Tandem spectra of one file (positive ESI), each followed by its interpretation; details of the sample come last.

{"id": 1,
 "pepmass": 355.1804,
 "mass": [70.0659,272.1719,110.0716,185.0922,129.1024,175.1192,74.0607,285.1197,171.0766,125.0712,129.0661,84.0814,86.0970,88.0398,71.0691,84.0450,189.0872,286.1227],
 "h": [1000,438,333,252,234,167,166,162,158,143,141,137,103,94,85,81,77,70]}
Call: By mass alone: 171.0766 C7H11N2O3+, 129.0661 C5H9N2O2+, 110.0716 C5H8N3+, 88.0398 C3H6NO2+, 86.0970 C5H12N+, 84.0814 C5H10N+, 84.0450 C4H6NO+, 74.0607 C3H8NO+, 70.0659 C4H8N+. Commonly read as 110.0716 (histidine immonium), 70.0659 (proline immonium), though other structures fit. No confident formula. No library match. Retention 465 s.

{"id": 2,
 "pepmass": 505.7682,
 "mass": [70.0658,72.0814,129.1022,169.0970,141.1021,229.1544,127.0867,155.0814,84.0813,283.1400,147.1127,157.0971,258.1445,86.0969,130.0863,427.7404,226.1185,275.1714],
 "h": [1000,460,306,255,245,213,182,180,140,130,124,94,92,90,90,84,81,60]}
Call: By mass alone: 147.1127 C6H15N2O2+, 86.0969 C5H12N+, 84.0813 C5H10N+, 72.0814 C4H10N+, 70.0658 C4H8N+. Commonly read as 70.0658 (proline immonium), though other structures fit. No confident formula. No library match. Retention 464 s.

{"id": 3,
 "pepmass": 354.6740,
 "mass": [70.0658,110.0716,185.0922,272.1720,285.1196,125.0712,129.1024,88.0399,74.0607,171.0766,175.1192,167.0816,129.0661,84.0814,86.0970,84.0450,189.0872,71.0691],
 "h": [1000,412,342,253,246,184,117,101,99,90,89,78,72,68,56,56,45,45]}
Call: By mass alone: 129.0661 C5H9N2O2+, 110.0716 C5H8N3+, 88.0399 C3H6NO2+, 86.0970 C5H12N+, 84.0814 C5H10N+, 84.0450 C4H6NO+, 74.0607 C3H8NO+, 70.0658 C4H8N+. Commonly read as 110.0716 (histidine immonium), 70.0658 (proline immonium), though other structures fit. No confident formula. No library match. Retention 465 s.

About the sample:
Species: Mus musculus
MS platform: Q-Exactive
Study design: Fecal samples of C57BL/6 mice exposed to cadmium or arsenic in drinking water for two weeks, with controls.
Run details: material: feces; strain: C57BL/6; medium: drinking water; time: 2 weeks exposure; method: nanoLC Q-Exactive positive DDA
Dataset: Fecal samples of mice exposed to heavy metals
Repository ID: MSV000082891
